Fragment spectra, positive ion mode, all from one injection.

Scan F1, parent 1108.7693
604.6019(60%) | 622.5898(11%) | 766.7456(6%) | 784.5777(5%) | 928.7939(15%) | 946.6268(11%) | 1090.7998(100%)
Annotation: C58H110NO18+; most likely C58H109NO18 as [M+H]+. No structure assigned. Some main peaks are unassigned, so the spectrum may be mixed. Observed at 1369 s.

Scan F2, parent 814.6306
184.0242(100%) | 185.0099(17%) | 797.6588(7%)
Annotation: Probably PC 38:2, C46H88NO8P, as [M+H]+. A better scan would help confirm this. Confidence 0.80. Observed at 1359 s.
Annotated peaks: 184.0242 C7H6NO5+

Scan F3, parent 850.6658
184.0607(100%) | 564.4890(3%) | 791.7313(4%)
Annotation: A weak lead: PC 42:3, C50H94NO8P, [M+H-H2O]+. A better scan would help confirm this. Confidence 0.68. Observed at 1377 s.
Annotated peaks: 184.0607 C8H10NO4+

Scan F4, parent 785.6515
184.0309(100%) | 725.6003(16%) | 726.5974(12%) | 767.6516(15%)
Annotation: C45H90N2O6P+; most likely C45H89N2O6P as [M+H]+. No structure assigned. Confidence 0.85. Observed at 1358 s.

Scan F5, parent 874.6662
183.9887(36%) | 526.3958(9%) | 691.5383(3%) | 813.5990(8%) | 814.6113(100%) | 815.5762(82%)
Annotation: Tentative composition C52H93NO7P+. A better scan would help confirm this. Observed at 1379 s.

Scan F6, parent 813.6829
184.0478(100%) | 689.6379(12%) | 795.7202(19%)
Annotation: Tentative composition C47H94N2O6P+. Observed at 1381 s.

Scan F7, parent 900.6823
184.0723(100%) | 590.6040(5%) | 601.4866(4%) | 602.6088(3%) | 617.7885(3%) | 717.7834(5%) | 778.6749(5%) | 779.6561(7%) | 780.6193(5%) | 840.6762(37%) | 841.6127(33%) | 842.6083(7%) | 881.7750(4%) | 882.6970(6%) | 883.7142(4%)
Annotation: Tentative composition C54H95NO7P+. Confidence 0.61. Observed at 1375 s.
Annotated peaks: 184.0723 C5H15NO4P+; 840.6762 C53H93O5P+•; 841.6127 C51H86O7P+; 842.6083 C50H85NO7P+

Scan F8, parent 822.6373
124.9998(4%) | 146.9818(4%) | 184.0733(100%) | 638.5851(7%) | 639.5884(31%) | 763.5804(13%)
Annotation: A weak lead: PC O-40:5, C48H88NO7P, [M+H]+. Confidence 0.56. Observed at 1356 s.
Annotated peaks: 184.0733 C5H15NO4P+; 638.5851 C43H76NO2+; 639.5884 C47H75+

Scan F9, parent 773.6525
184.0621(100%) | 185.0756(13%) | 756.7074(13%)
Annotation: The ion is C44H90N2O6P+. A better scan would help confirm this. Observed at 1371 s.

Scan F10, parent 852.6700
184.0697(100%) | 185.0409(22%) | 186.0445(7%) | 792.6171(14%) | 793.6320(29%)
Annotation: Tentative composition C50H93NO7P+. The selected precursor is its M+2 isotope peak. Observed at 1380 s.

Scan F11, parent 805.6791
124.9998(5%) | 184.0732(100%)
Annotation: Tentative composition C45H94N2O7P+. Confidence 0.74. Observed at 1358 s.
Annotated peaks: 124.9998 C2H6O4P+; 184.0732 C5H15NO4P+

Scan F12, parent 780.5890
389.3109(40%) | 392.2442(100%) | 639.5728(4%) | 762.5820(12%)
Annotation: Tentative composition C45H83NO7P+. A better scan would help confirm this. Observed at 1365 s.

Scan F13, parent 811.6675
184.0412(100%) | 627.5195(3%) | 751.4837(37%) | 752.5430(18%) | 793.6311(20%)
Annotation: Tentative composition C47H92N2O6P+. A better scan would help confirm this. Observed at 1354 s.

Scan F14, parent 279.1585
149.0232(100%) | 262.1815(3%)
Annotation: C16H23O4+; most likely C16H22O4 as [M+H]+. No structure assigned. Confidence 0.77. Observed at 1377 s.
Annotated peaks: 149.0232 C8H5O3+
Chance of each structure for C16H22O4 [M+H]+: 27% Diisobutyl phthalate, CC(C)COC(=O)c1ccccc1C(=O)OCC(C)C; 9% Dibutyl phthalate, CCCCOC(=O)c1ccccc1C(=O)OCCCC; 7% Octyl hydrogen phthalate, CCCCCCCCOC(=O)c1ccccc1C(=O)O; 57% not listed

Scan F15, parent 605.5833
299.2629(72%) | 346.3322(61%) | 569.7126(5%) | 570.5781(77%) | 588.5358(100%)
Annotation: Reads as inorganic or metal-containing ion. Confidence 0.80. Observed at 1360 s.

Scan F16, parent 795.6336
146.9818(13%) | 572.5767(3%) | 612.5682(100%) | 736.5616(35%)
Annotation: C44H89N2NaO6P+; most likely C44H89N2O6P as [M+Na]+. No structure assigned. Confidence 0.76. Observed at 1365 s.
Annotated peaks: 146.9818 C2H5NaO4P+; 612.5682 C39H75NNaO2+; 736.5616 C41H80NNaO6P+

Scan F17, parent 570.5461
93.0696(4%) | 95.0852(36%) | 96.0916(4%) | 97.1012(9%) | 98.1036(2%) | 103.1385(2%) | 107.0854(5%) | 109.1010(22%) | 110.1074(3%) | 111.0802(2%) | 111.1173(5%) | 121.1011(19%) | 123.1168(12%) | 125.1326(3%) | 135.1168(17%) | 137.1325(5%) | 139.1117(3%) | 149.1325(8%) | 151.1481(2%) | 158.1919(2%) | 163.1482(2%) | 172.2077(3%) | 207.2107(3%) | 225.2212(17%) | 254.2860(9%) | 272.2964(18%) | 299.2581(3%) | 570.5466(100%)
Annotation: Tentative composition C35H72NO4+. A better scan would help confirm this. Confidence 0.77. Observed at 1361 s.
Annotated peaks: 93.0696 C7H9+; 95.0852 C7H11+; 97.1012 C7H13+; 107.0854 C8H11+; 109.1010 C8H13+; 111.0802 C7H11O+; 111.1173 C8H15+; 121.1011 C9H13+; 123.1168 C9H15+; 125.1326 C9H17+; 135.1168 C10H15+; 137.1325 C10H17+; 139.1117 C9H15O+; 149.1325 C11H17+; 151.1481 C11H19+; 163.1482 C12H19+; 207.2107 C15H27+; 225.2212 C15H29O+; 299.2581 C18H35O3+; 570.5466 C35H72NO4+ precursor

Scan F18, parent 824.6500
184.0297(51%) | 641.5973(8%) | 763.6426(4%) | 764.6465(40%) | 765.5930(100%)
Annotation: Tentative composition C48H91NO7P+. A better scan would help confirm this. Observed at 1372 s.

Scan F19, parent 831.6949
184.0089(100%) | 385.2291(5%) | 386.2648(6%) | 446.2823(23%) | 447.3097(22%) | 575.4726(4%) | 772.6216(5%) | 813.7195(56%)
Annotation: Tentative composition C47H96N2O7P+. A better scan would help confirm this. Observed at 1366 s.

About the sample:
Species: Homo sapiens
Instrument: LTQ Velos ETD
This injection: method: LC-MS/MS lipidomics positive mode; clinical group: undiagnosed disease network participant (proband or relative); material: blood plasma
Project: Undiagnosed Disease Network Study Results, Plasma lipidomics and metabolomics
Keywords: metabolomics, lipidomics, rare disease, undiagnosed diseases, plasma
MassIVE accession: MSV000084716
